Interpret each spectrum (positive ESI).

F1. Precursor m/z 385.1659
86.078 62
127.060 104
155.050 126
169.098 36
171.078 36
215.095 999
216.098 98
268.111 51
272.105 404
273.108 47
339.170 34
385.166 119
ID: Formula candidates: C20H22FN4O3+, score 0.25. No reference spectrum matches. Elutes at 142 s.

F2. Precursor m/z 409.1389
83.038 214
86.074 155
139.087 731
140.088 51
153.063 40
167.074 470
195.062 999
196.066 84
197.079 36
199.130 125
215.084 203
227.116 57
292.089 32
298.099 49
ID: Formula candidates: C20H20F3N2O4+, score 0.18. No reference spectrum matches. Elutes at 145 s.

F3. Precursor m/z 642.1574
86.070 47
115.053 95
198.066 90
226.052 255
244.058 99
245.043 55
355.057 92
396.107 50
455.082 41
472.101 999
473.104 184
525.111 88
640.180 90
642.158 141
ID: Formula candidates: C29H28N3O14+, score 0.12. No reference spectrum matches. Elutes at 146 s.

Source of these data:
Source given for the study: Escherichia coli
Instrument: maXis 4G
Sample: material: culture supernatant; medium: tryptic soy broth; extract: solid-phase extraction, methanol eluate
Data set: AMG Bloom Attack
Repository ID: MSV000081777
